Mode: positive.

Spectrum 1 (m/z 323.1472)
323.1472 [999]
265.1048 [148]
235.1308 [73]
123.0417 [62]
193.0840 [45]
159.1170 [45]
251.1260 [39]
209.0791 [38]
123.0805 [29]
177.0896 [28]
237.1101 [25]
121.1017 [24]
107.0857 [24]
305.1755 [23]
Ion formula probably C15H24NaO6+. It comes off at 557 s.
Fragment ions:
  107.0857 = C8H11+
  121.1017 = C9H13+
  123.0417 = C5H8NaO2+
  159.1170 = C12H15+
  177.0896 = C9H14NaO2+
  193.0840 = C9H14NaO3+
  209.0791 = C9H14NaO4+
  235.1308 = C12H20NaO3+ (C3H4O3 lost)
  237.1101 = C11H18NaO4+ (C4H6O2 lost)
  251.1260 = C12H20NaO4+ (C3H4O2 lost)
  265.1048 = C12H18NaO5+ (C3H6O lost)
  323.1472 = C15H24NaO6+ precursor

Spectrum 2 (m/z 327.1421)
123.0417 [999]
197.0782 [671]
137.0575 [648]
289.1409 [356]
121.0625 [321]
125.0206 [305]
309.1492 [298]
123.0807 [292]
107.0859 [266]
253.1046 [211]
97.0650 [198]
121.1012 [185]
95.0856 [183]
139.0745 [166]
Ion C14H24NaO7+, likely [M+Na]+ of C14H24O7; structure open. This scan alone may not settle the call. It comes off at 518 s.
Fragment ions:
  95.0856 = C7H11+
  97.0650 = C6H9O+
  107.0859 = C8H11+
  121.0625 = C6H10NaO+
  121.1012 = C9H13+
  123.0417 = C5H8NaO2+
  125.0206 = C4H6NaO3+
  137.0575 = C6H10NaO2+
  197.0782 = C8H14NaO4+
  253.1046 = C11H18NaO5+ (C3H6O2 lost)

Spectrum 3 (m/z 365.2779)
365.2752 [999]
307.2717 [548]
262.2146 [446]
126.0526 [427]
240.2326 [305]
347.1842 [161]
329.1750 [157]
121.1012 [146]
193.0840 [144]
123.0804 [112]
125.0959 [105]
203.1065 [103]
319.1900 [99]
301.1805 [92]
Small ions: 125.0959 C8H13O+, 121.1012 C9H13+. No confident formula. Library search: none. It comes off at 514 s.

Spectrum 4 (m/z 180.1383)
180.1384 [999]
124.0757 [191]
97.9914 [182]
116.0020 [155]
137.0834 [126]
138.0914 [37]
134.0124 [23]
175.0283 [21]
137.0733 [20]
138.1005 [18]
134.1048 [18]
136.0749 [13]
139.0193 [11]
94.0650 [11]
Ion formula C11H18NO+; adduct and structure open. This scan alone may not settle the call. It comes off at 523 s.

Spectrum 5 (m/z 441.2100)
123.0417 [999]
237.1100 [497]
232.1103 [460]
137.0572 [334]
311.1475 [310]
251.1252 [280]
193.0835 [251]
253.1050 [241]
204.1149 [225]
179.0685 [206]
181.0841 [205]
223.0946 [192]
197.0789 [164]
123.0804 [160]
Ion C20H34NaO9+, likely [M+Na]+ of C20H34O9; structure open. It comes off at 534 s.
Fragment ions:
  123.0417 = C5H8NaO2+
  137.0572 = C6H10NaO2+
  179.0685 = C8H12NaO3+
  181.0841 = C8H14NaO3+
  193.0835 = C9H14NaO3+
  197.0789 = C8H14NaO4+
  204.1149 = C13H16O2+•
  223.0946 = C10H16NaO4+
  232.1103 = C14H16O3+•
  237.1100 = C11H18NaO4+
  251.1252 = C12H20NaO4+
  253.1050 = C11H18NaO5+
  311.1475 = C14H24NaO6+

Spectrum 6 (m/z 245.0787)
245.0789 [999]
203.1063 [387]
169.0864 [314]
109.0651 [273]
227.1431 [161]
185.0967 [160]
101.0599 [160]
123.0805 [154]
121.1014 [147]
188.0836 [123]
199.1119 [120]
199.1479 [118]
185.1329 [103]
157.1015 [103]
Ion C12H14NaO4+, likely [M+Na]+ of C12H14O4; structure open. It comes off at 537 s.
Fragment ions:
  101.0599 = C5H9O2+
  109.0651 = C7H9O+
  121.1014 = C9H13+
  169.0864 = C9H13O3+ (C3HNaO lost)
  188.0836 = C12H12O2+•
  245.0789 = C12H14NaO4+ precursor

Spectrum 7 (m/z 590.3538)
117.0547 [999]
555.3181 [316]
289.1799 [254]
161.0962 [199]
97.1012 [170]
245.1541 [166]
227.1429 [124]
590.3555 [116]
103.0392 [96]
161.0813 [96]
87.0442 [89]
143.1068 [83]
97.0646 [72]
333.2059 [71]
Ion C29H52NO11+, likely [M+NH4]+ of C29H48O11; structure open. It comes off at 553 s.
Fragment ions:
  87.0442 = C4H7O2+
  97.0646 = C6H9O+
  97.1012 = C7H13+
  103.0392 = C4H7O3+
  117.0547 = C5H9O3+
  143.1068 = C8H15O2+
  161.0813 = C7H13O4+
  161.0962 = C11H13O+
  227.1429 = C16H19O+
  245.1541 = C16H21O2+
  289.1799 = C18H25O3+
  555.3181 = C29H47O10+ (H2O + NH3 lost)
  590.3555 = C29H52NO11+ precursor

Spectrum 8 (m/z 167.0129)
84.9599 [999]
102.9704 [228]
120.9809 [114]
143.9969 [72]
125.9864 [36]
Likely inorganic or metal-containing ion. It comes off at 543 s.

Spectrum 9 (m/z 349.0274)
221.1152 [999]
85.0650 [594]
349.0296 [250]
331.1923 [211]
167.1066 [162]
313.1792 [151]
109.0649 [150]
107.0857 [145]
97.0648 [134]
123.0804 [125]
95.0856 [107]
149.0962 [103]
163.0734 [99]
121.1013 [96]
Small ions: 121.1013 C9H13+, 109.0649 C7H9O+, 107.0857 C8H11+, 97.0648 C6H9O+, 95.0856 C7H11+, 85.0650 C5H9O+. No confident formula. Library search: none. It comes off at 549 s.

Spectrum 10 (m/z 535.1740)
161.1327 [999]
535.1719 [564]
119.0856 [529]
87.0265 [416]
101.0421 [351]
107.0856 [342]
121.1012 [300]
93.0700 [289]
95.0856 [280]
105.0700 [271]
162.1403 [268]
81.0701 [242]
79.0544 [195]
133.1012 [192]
Small ions: 161.1327 C12H17+, 133.1012 C10H13+, 121.1012 C9H13+, 119.0856 C9H11+, 107.0856 C8H11+, 105.0700 C8H9+, 95.0856 C7H11+, 93.0700 C7H9+, 81.0701 C6H9+, 79.0544 C6H7+. No confident formula. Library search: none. It comes off at 522 s.

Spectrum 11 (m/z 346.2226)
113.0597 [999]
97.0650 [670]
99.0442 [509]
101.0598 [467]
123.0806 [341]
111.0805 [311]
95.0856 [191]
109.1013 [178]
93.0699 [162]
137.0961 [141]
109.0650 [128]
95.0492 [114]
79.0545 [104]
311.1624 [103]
Ion C17H32NO6+, likely [M+NH4]+ of C17H28O6; structure open. It comes off at 520 s.
Fragment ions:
  79.0545 = C6H7+
  93.0699 = C7H9+
  95.0492 = C6H7O+
  95.0856 = C7H11+
  97.0650 = C6H9O+
  99.0442 = C5H7O2+
  101.0598 = C5H9O2+
  109.0650 = C7H9O+
  109.1013 = C8H13+
  111.0805 = C7H11O+
  113.0597 = C6H9O2+
  137.0961 = C9H13O+

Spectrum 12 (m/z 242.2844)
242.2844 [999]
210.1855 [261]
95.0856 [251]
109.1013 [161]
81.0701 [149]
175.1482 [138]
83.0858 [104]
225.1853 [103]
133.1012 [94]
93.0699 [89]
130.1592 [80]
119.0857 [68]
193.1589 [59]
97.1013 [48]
Ion formula probably C16H36N+. It comes off at 562 s.

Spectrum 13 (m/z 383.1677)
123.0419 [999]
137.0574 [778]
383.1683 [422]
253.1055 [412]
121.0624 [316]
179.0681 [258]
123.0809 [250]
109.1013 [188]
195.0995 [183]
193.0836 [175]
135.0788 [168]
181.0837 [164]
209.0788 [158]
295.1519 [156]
Ion formula probably C17H28NaO8+. It comes off at 555 s.
Fragment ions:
  109.1013 = C8H13+
  121.0624 = C6H10NaO+
  123.0419 = C5H8NaO2+
  135.0788 = C7H12NaO+
  137.0574 = C6H10NaO2+
  179.0681 = C8H12NaO3+
  181.0837 = C8H14NaO3+
  193.0836 = C9H14NaO3+
  195.0995 = C9H16NaO3+
  209.0788 = C9H14NaO4+
  253.1055 = C11H18NaO5+
  295.1519 = C14H24NaO5+ (C3H4O3 lost)
  383.1683 = C17H28NaO8+ precursor

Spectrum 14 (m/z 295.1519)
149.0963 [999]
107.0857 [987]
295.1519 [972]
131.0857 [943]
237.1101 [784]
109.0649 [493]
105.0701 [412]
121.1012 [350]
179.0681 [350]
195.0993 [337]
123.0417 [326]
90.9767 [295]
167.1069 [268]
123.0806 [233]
Ion C14H24NaO5+, likely [M+Na]+ of C14H24O5; structure open. This scan alone may not settle the call. It comes off at 548 s.
Fragment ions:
  105.0701 = C8H9+
  107.0857 = C8H11+
  109.0649 = C7H9O+
  121.1012 = C9H13+
  123.0417 = C5H8NaO2+
  131.0857 = C10H11+
  149.0963 = C10H13O+
  167.1069 = C10H15O2+
  179.0681 = C8H12NaO3+
  195.0993 = C9H16NaO3+
  237.1101 = C11H18NaO4+ (C3H6O lost)
  295.1519 = C14H24NaO5+ precursor

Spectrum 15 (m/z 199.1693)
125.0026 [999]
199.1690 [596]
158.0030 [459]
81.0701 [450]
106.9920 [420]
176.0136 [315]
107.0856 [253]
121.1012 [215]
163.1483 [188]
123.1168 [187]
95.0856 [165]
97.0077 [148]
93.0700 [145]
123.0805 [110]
Ion formula C12H23O2+; adduct and structure open. Much of the strong signal is not assigned to this ion. It comes off at 523 s.

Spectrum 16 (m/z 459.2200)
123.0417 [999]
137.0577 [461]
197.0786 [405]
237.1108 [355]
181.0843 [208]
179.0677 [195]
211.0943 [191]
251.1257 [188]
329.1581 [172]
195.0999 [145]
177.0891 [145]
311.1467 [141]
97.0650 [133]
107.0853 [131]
Reads as magnesium adduct ion (MgC16H38N3O8Cl+). It comes off at 520 s.

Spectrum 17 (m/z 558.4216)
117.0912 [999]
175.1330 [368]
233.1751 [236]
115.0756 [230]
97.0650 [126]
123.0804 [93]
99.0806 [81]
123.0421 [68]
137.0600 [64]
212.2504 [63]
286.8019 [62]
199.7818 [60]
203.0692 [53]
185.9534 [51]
[M+NH4]+ of C27H56O10; best candidate, uncertain: PPG (9), CC(O)COC(C)COC(C)COC(C)COC(C)COC(C)COC(C)COC(C)COC(C)CO. Class: Organooxygen compounds. It comes off at 512 s.
Fragment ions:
  97.0650 = C6H9O+
  99.0806 = C6H11O+
  115.0756 = C6H11O2+
  117.0912 = C6H13O2+
  137.0600 = C8H9O2+
  175.1330 = C9H19O3+
  233.1751 = C12H25O4+
Chance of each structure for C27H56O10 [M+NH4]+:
  PPG (9), CC(O)COC(C)COC(C)COC(C)COC(C)COC(C)COC(C)COC(C)COC(C)CO (0.65)
  none of these (0.35)

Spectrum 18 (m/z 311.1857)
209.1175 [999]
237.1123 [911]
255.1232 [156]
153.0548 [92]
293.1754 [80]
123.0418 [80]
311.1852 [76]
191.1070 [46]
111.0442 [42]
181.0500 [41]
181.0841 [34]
Ion C17H27O5+, likely [M+H]+ of C17H26O5; structure open. It comes off at 556 s.
Fragment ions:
  111.0442 = C6H7O2+
  153.0548 = C8H9O3+
  181.0500 = C9H9O4+
  191.1070 = C12H15O2+
  209.1175 = C12H17O3+
  237.1123 = C13H17O4+ (C4H10O lost)
  255.1232 = C13H19O5+ (C4H8 lost)
  293.1754 = C17H25O4+ (H2O lost)
  311.1852 = C17H27O5+ precursor

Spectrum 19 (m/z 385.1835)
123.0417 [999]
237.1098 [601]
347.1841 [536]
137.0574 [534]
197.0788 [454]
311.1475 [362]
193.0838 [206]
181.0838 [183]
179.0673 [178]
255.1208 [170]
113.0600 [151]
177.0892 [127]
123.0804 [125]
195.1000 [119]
Ion formula probably C17H30NaO8+. It comes off at 524 s.
Fragment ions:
  113.0600 = C6H9O2+
  123.0417 = C5H8NaO2+
  137.0574 = C6H10NaO2+
  177.0892 = C9H14NaO2+
  179.0673 = C8H12NaO3+
  181.0838 = C8H14NaO3+
  193.0838 = C9H14NaO3+
  195.1000 = C9H16NaO3+
  197.0788 = C8H14NaO4+
  237.1098 = C11H18NaO4+
  255.1208 = C11H20NaO5+
  311.1475 = C14H24NaO6+ (C3H6O2 lost)

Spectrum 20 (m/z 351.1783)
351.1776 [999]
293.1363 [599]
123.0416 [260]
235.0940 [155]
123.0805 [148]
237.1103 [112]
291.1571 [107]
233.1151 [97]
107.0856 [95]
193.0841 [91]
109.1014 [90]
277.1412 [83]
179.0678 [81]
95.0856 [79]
Ion C17H28NaO6+, likely [M+Na]+ of C17H28O6; structure open. This scan alone may not settle the call. It comes off at 543 s.
Fragment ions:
  95.0856 = C7H11+
  107.0856 = C8H11+
  109.1014 = C8H13+
  123.0416 = C5H8NaO2+
  179.0678 = C8H12NaO3+
  193.0841 = C9H14NaO3+
  233.1151 = C12H18NaO3+
  235.0940 = C11H16NaO4+
  237.1103 = C11H18NaO4+
  277.1412 = C14H22NaO4+ (C3H6O2 lost)
  291.1571 = C15H24NaO4+ (C2H4O2 lost)
  293.1363 = C14H22NaO5+ (C3H6O lost)
  351.1776 = C17H28NaO6+ precursor

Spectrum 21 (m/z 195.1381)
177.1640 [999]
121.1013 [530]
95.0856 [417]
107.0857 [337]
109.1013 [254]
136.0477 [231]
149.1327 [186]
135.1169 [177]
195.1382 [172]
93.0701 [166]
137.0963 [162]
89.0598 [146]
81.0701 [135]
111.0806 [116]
Ion C12H19O2+, likely [M+H]+ of C12H18O2; structure open. It comes off at 508 s.
Fragment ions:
  81.0701 = C6H9+
  93.0701 = C7H9+
  95.0856 = C7H11+
  107.0857 = C8H11+ (C4H8O2 lost)
  109.1013 = C8H13+ (C4H6O2 lost)
  111.0806 = C7H11O+ (C5H8O lost)
  121.1013 = C9H13+ (C3H6O2 lost)
  135.1169 = C10H15+ (C2H4O2 lost)
  137.0963 = C9H13O+ (C3H6O lost)
  149.1327 = C11H17+ (CH2O2 lost)
  195.1382 = C12H19O2+ precursor

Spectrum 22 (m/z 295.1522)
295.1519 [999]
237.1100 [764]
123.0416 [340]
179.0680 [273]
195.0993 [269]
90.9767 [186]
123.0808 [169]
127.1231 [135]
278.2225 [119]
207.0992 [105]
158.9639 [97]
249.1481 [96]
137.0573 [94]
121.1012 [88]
Small ions: 127.1231 C7H15N2+, 121.1012 C9H13+. Candidate ion formulas, none certain: C12H19N6O3+, score 0.49. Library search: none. It comes off at 510 s.

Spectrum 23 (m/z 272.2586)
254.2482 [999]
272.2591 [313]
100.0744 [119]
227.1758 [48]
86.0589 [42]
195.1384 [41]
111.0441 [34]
Ion formula probably C16H34NO2+. This scan alone may not settle the call. It comes off at 542 s.
Fragment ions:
  254.2482 = C16H32NO+ (H2O lost)
  272.2591 = C16H34NO2+ precursor

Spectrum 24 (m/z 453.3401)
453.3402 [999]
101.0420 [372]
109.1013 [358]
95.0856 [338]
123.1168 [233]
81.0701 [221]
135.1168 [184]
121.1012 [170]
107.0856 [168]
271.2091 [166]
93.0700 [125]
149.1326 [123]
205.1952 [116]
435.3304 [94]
Mass differences fit H2O to 435.3304. Candidate ion formulas, none certain: C27H49O3S+, score 0.75. Assuming C27H49O3S+: fragments: 435.3304 C27H47O2S+, 271.2091 C16H31OS+, 205.1952 C15H25+, 149.1326 C11H17+, 135.1168 C10H15+, 123.1168 C9H15+, 121.1012 C9H13+, 109.1013 C8H13+, 107.0856 C8H11+, 101.0420 C5H9S+, 95.0856 C7H11+, 93.0700 C7H9+, 81.0701 C6H9+. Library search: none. It comes off at 519 s.

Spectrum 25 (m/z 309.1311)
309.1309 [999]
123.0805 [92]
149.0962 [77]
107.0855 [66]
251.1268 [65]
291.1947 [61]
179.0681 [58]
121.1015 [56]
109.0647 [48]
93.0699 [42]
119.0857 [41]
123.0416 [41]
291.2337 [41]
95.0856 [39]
Ion C14H22NaO6+, likely [M+Na]+ of C14H22O6; structure open. It comes off at 519 s.
Fragment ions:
  93.0699 = C7H9+
  95.0856 = C7H11+
  107.0855 = C8H11+
  109.0647 = C7H9O+
  119.0857 = C9H11+
  121.1015 = C9H13+
  123.0416 = C5H8NaO2+
  149.0962 = C10H13O+
  179.0681 = C8H12NaO3+
  309.1309 = C14H22NaO6+ precursor

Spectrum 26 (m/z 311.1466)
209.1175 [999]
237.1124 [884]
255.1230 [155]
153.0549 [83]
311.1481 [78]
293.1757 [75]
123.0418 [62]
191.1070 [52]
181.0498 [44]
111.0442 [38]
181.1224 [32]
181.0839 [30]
Ion formula probably C14H24NaO6+. It comes off at 555 s.
Fragment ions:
  123.0418 = C5H8NaO2+
  153.0549 = C8H9O3+
  191.1070 = C12H15O2+
  209.1175 = C12H17O3+
  237.1124 = C13H17O4+ (CH7NaO2 lost)
  255.1230 = C13H19O5+ (CH5NaO lost)
  311.1481 = C14H24NaO6+ precursor

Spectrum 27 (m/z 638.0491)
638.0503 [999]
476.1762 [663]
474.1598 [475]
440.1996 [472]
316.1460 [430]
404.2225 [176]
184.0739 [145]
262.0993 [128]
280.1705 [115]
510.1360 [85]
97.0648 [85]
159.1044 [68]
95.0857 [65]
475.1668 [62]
Small ions: 97.0648 C6H9O+, 95.0857 C7H11+. No confident formula. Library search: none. It comes off at 551 s.

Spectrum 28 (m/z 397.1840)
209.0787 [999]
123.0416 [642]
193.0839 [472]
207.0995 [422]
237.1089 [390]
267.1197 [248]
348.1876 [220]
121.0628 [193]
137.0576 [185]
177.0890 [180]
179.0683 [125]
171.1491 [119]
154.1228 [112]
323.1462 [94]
Ion C18H30NaO8+, likely [M+Na]+ of C18H30O8; structure open. This scan alone may not settle the call. It comes off at 518 s.
Fragment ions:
  121.0628 = C6H10NaO+
  123.0416 = C5H8NaO2+
  137.0576 = C6H10NaO2+
  177.0890 = C9H14NaO2+
  179.0683 = C8H12NaO3+
  193.0839 = C9H14NaO3+
  207.0995 = C10H16NaO3+
  209.0787 = C9H14NaO4+
  267.1197 = C12H20NaO5+
  323.1462 = C15H24NaO6+ (C3H6O2 lost)

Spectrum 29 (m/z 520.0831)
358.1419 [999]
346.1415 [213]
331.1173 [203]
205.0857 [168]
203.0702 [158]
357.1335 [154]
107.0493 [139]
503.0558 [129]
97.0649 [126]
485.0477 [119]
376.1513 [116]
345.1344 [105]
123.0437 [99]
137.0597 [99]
Mass differences fit NH3 to 503.0558. Small ions: 107.0493 C7H7O+, 97.0649 C6H9O+. No confident formula. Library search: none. It comes off at 533 s.

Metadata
Source given for the study: environmental samples
MS platform: Q Exactive
Preparation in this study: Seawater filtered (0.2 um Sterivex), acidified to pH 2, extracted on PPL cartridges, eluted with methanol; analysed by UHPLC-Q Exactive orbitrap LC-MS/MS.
This injection: material: seawater dissolved organic matter extract; setting: dark incubation experiment; extract: PPL solid-phase extraction, methanol eluate
Dataset: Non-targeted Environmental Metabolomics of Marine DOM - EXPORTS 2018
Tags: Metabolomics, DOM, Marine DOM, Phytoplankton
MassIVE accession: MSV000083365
